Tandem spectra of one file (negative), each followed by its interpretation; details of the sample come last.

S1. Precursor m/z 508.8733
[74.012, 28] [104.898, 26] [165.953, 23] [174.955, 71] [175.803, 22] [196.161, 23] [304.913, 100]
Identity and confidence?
Reads as inorganic or metal-containing ion. (p = 0.65) The spectrum may be mixed. Retention time: 327 s. Energy setting: 35.

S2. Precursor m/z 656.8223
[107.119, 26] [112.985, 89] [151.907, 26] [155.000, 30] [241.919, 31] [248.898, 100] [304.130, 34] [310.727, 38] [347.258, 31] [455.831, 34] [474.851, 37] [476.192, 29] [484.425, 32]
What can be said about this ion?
Reads as inorganic or metal-containing ion. A better scan would help confirm this. (p = 0.78) The spectrum may be mixed. Retention time: 320 s. Energy setting: 35.

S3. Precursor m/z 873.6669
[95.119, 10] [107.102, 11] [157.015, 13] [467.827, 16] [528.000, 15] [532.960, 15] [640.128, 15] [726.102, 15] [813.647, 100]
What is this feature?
Probably SM 42:2;O3, C47H93N2O7P, as [M+HCOO]-. A better scan would help confirm this. (p = 0.77). Retention time: 322 s. Energy setting: 35.
Peaks:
813.647 = C46H90N2O7P- loss of C2H4O2

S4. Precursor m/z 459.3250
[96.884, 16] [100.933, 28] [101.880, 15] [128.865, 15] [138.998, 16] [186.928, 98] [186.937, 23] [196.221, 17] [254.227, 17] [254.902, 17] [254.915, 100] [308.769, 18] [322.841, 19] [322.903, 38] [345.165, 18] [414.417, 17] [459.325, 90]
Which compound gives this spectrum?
Composition C32H43O2-; not identified further. This ion alone may not settle the call. Some main peaks are unassigned, so the spectrum may be mixed. The spectrum may be mixed. Retention time: 322 s. Energy setting: 35.

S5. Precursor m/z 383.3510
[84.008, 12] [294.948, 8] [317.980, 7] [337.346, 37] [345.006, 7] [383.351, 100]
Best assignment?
Tentative composition C24H47O3-. (p = 0.73). Retention time: 322 s. Energy setting: 35.
Peaks:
383.351 = precursor
337.346 = C23H45O- loss of CH2O2

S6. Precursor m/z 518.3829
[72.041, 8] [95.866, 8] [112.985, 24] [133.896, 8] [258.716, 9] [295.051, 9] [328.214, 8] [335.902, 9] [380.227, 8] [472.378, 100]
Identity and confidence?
Tentative composition C31H52NO5-. A better scan would help confirm this. (p = 0.74). Retention time: 327 s. Energy setting: 35.
Peaks:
472.378 = C30H50NO3- loss of CH2O2
328.214 = C17H30NO5-

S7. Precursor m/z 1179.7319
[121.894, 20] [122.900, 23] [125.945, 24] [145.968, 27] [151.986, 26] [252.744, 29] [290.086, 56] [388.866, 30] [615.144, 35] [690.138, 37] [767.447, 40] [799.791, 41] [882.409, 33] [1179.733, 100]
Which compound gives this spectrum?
Tentative composition C59H107N2O21-. A better scan would help confirm this. Retention time: 324 s. Energy setting: 35.

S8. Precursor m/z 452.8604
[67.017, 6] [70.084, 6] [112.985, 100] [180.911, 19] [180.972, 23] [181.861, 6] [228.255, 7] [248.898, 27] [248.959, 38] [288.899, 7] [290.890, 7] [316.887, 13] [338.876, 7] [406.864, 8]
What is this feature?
Reads as inorganic or metal-containing ion. (p = 0.80) The spectrum may be mixed. Retention time: 320 s. Energy setting: 35.

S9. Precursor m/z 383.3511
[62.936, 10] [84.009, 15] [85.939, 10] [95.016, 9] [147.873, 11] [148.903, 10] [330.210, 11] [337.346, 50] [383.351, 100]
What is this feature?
Tentative composition C24H47O3-. A better scan would help confirm this. Retention time: 325 s. Energy setting: 35.

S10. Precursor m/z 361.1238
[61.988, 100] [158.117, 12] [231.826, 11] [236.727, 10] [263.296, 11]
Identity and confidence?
Formula candidates: C14H21N2O9- 0.21. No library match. Retention time: 331 s. Energy setting: 35.

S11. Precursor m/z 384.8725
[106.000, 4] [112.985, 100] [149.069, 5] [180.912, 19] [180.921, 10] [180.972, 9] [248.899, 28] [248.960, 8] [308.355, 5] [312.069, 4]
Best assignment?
Reads as inorganic or metal-containing ion. (p = 0.80) The spectrum may be mixed. Retention time: 331 s. Energy setting: 35.

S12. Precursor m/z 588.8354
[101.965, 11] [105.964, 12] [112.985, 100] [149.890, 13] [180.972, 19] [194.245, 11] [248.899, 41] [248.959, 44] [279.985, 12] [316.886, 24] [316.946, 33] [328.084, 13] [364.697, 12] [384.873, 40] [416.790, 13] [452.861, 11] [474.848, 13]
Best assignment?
Reads as inorganic or metal-containing ion. (p = 0.80) The spectrum may be mixed. Retention time: 331 s. Energy setting: 35.

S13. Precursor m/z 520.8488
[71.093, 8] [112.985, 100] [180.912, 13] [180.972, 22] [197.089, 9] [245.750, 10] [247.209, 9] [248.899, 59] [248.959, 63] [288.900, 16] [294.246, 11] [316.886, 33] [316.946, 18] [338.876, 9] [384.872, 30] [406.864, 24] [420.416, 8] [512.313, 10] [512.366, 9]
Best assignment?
Reads as inorganic or metal-containing ion. (p = 0.80) The spectrum may be mixed. Retention time: 324 s. Energy setting: 35.

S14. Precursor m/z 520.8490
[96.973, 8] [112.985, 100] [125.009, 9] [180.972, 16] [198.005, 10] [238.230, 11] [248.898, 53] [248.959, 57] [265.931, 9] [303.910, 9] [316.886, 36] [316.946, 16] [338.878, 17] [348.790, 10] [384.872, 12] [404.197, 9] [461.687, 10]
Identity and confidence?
Reads as inorganic or metal-containing ion. (p = 0.80) The spectrum may be mixed. Retention time: 328 s. Energy setting: 35.

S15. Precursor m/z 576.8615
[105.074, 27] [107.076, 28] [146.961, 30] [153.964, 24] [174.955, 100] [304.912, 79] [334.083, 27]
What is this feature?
Reads as inorganic or metal-containing ion. (p = 0.80). Retention time: 326 s. Energy setting: 35.

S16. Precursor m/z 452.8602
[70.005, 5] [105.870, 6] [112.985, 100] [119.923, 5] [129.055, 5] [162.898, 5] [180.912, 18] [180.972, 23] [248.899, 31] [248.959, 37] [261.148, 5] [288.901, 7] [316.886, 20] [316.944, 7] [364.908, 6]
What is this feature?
Reads as inorganic or metal-containing ion. (p = 0.80) The spectrum may be mixed. Retention time: 325 s. Energy setting: 35.

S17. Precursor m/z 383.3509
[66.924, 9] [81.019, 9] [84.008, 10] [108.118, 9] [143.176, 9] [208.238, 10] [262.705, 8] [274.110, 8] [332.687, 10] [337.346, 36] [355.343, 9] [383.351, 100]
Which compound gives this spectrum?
Tentative composition C24H47O3-. A better scan would help confirm this. Retention time: 329 s. Energy setting: 35.

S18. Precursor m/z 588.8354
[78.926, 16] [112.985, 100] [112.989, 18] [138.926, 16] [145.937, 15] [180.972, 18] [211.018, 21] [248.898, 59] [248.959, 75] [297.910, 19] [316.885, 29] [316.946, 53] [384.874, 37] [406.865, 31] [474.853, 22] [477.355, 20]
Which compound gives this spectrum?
Reads as inorganic or metal-containing ion. (p = 0.80) The spectrum may be mixed. Retention time: 327 s. Energy setting: 35.

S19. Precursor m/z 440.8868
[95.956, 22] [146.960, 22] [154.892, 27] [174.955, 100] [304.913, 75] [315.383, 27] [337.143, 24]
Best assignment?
Reads as inorganic or metal-containing ion. (p = 0.65). Retention time: 322 s. Energy setting: 35.

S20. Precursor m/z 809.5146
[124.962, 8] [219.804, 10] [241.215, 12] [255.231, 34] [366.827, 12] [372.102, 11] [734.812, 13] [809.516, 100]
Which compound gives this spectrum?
A weak lead: PI 32:0, C41H79O13P, [M-H]-. (p = 0.51). Retention time: 323 s. Energy setting: 35.
Peaks:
809.516 = precursor
255.231 = C16H31O2-
241.215 = C15H29O2-

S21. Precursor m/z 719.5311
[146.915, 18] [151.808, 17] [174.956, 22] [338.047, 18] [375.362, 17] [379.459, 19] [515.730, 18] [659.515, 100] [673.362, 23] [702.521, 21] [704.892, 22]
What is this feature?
Tentative composition C38H76N2O8P-. A better scan would help confirm this. Retention time: 328 s. Energy setting: 35.

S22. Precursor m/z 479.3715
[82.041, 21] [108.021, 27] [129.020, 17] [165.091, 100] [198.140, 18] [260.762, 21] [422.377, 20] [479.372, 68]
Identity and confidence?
Ion C29H51O5-, likely [M-H]- of C29H52O5; structure open. A better scan would help confirm this. (p = 0.92). Retention time: 325 s. Energy setting: 35.
Peaks:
479.372 = precursor
165.091 = C10H13O2-
129.020 = C5H5O4-

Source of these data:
Organism or sample type: Homo sapiens
MS platform: Obitrap ID-X Tribrid
Time: 790 days post-mortem
Material: tibial bone
Decomposition stage: Skeletonised
Clinical group: deceased body donor
Method: HILIC, negative ESI, metabolomics
Title: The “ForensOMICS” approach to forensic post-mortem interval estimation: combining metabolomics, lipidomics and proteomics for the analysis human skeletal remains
